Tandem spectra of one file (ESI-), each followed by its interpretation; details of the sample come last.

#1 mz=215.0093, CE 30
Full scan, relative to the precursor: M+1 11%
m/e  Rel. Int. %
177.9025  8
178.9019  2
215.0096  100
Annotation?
Reads as inorganic or metal-containing ion. This scan alone may not settle the call. Estimated probability 0.78. It comes off at 4.8 min.

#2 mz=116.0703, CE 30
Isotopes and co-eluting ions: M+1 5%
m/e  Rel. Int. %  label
59.0124  10  C2H3O2- (loss of C3H7N)
71.0484  5  C4H7O- (loss of CH3NO)
72.0440  12  C3H6NO- (loss of C2H4O)
73.0279  59  C3H5O2- (loss of C2H5N)
74.0232  7  C2H4NO2- (loss of C3H6)
88.0390  3  C3H6NO2- (loss of C2H4)
98.0233  16
99.0076  7
99.9244  36
116.0704  100  precursor
What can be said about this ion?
Ion C5H10NO2-, likely [M-H]- of C5H11NO2; structure open. Estimated probability 0.85. It comes off at 4.8 min.

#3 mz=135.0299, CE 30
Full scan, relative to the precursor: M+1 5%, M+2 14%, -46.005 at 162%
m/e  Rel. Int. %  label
92.0239  40  C4H2N3- (loss of HNCO)
135.0300  100  precursor
What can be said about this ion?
The ion is C5H3N4O-. Likely class: Imidazopyrimidines. This scan alone may not settle the call. Estimated probability 0.98. It comes off at 4.8 min.

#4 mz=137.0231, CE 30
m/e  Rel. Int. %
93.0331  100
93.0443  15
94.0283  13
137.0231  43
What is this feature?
Neutral losses: CO2 to 93.0331. Candidate ion formulas, none certain: C7H5O3- (36% of fragment height). Top candidate: [M-H]- of C7H6O3. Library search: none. The spectrum may be mixed. It comes off at 4.9 min.

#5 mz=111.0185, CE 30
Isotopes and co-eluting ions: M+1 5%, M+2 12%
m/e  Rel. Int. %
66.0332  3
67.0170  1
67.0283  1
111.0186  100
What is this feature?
Ion C4H3N2O2-, likely [M-H]- of C4H4N2O2; structure open. It comes off at 4.9 min.

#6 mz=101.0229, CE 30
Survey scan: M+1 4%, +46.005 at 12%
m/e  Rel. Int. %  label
57.0330  100  C3H5O- (loss of CO2)
59.0123  32  C2H3O2- (loss of C2H2O)
71.0122  26  C3H3O2- (loss of CH2O)
73.0279  48  C3H5O2- (loss of CO)
101.0229  74  precursor
Best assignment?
The ion is C4H5O3-. This scan alone may not settle the call. Estimated probability 0.98. It comes off at 4.9 min.

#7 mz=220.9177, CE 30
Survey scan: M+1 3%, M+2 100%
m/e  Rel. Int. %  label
59.0123  100  C2H3O2- (loss of C2HCl3O2)
103.0019  17  C3H3O4- (loss of CHCl3)
116.9054  6
121.0281  7
134.0365  4
220.9179  13  precursor
What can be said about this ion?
Tentative composition C4H4Cl3O4-. Estimated probability 0.50. It comes off at 5.0 min.
Candidates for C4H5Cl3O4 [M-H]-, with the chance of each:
  4,4,4-trichloro-2,3-dihydroxybutanoic acid, O=C(O)C(O)C(O)C(Cl)(Cl)Cl: 0.45
  other: 0.55

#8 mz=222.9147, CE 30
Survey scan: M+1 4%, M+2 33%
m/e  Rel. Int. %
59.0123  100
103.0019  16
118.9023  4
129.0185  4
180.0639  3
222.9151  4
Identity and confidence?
Candidate ion formulas, none certain: C6H5BrClO2- (55% of fragment height). Top candidate: [M-H]- of C6H6BrClO2. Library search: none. It comes off at 5.0 min.

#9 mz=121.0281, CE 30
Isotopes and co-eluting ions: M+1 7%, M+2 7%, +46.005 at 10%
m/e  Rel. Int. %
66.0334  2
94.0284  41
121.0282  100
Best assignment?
Tentative composition C7H5O2-. This scan alone may not settle the call. It comes off at 5.0 min.

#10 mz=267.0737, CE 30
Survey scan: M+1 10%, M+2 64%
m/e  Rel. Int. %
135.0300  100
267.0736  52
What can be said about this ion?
Neutral losses: C5H8O4 to 135.0300. Candidate ion formulas, none certain: C8H16N2O6P- (85% of fragment height); C9H16ClN2O5- (78% of fragment height). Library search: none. It comes off at 5.0 min.

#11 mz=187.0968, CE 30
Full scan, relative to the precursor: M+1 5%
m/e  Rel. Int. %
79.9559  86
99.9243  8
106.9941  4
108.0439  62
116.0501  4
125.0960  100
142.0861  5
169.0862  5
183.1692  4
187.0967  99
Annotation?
Ion C9H15O4-, likely [M-H]- of C9H16O4; structure open. It comes off at 5.0 min.

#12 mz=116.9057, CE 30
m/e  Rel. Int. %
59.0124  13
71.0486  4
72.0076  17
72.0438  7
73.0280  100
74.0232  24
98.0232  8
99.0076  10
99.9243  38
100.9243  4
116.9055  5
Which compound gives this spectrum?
No confident formula. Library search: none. The spectrum may be mixed. It comes off at 5.0 min.

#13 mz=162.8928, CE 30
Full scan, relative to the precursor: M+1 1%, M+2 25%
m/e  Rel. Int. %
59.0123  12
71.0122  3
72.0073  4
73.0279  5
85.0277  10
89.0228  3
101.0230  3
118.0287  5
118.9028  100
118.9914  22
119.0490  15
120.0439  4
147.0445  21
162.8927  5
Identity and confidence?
Tentative composition C2Cl3O2-. The selected precursor is its M+2 isotope peak. It comes off at 5.1 min.

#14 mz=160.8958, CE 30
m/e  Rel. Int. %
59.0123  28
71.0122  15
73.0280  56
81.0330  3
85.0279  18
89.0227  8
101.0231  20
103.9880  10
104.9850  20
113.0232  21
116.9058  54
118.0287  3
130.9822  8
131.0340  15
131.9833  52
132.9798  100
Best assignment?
The ion is C2Cl3O2-. Some main peaks are unassigned, so the spectrum may be mixed. The spectrum may be mixed. It comes off at 5.1 min.

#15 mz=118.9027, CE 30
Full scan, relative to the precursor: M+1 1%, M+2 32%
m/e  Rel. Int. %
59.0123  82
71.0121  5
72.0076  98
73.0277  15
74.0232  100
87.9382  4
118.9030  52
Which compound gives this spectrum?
No confident formula. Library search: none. It comes off at 5.1 min.

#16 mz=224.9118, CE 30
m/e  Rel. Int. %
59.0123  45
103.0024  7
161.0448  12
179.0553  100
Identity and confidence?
No confident formula. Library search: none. The spectrum may be mixed. It comes off at 5.1 min.

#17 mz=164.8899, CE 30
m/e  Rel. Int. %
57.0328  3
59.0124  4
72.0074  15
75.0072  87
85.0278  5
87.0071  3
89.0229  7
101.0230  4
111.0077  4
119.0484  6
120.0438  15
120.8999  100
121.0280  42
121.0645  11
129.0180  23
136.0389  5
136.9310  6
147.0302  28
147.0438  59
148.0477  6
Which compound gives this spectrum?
Neutral losses: CO2 to 120.8999. No confident formula. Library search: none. The spectrum may be mixed. It comes off at 5.1 min.

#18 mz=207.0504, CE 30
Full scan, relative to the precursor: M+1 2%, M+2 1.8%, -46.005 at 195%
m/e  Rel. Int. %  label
54.1872  8
55.6816  7
73.0276  48  C3H5O2- (loss of C4H6O5)
99.4526  10
119.2681  10
133.0486  15  C5H9O4- (loss of C2H2O3)
161.0451  100  C6H9O5- (loss of CH2O2)
165.3864  11
What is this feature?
The ion is C7H11O7-. Estimated probability 1.00. It comes off at 5.1 min.

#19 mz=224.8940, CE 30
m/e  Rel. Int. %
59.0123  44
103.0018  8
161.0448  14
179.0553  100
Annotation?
No confident formula. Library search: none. The spectrum may be mixed. It comes off at 5.1 min.

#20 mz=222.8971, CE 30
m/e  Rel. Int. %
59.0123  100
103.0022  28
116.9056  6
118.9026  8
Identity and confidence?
No confident formula. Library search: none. The spectrum may be mixed. It comes off at 5.1 min.

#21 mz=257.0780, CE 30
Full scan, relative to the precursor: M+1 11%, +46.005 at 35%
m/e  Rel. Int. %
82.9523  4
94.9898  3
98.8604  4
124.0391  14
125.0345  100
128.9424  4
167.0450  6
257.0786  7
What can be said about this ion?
Neutral losses: C5H8O4 to 125.0345. Candidate ion formulas, none certain: C10H13N2O6- (68% of fragment height); C9H14N4O3P- (75% of fragment height). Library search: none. It comes off at 5.1 min.

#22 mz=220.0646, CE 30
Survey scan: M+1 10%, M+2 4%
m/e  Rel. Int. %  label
59.0124  100  C2H3O2- (loss of C6H11NO2S)
72.9914  10  C2HO3- (loss of C6H13NOS)
92.9263  4
94.9235  4
103.0022  19  C3H3O4- (loss of C5H11NS)
116.9054  5
128.0703  17  C6H10NO2- (loss of C2H4O2S)
134.0356  3
148.0424  3
172.0611  10  C7H10NO4- (loss of CH4S)
220.0643  33  precursor
Annotation?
Ion C8H14NO4S-, likely [M-H]- of C8H15NO4S; structure open. Likely class: Carboxylic acids and derivatives. This scan alone may not settle the call. Estimated probability 0.93. It comes off at 5.2 min.
Candidates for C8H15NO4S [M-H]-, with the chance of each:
  N-lactoyl-Methionine, CSCCC(NC(=O)C(C)O)C(=O)O: 0.11
  2-(1-carboxyethylamino)-4-methylsulfanylbutanoic acid, CSCCC(NC(C)C(=O)O)C(=O)O: 0.09
  other: 0.80

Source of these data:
Source: Mus musculus
Mass spectrometer: Thermo Q Exactive Orbitrap
Preparation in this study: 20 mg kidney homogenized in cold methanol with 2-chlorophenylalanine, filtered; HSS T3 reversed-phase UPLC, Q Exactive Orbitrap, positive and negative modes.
Material: kidney
Method: negative mode
Treatment: unilateral ischemia-reperfusion (UIR)
Time: day 21 after surgery
Strain: C57BL/6
Data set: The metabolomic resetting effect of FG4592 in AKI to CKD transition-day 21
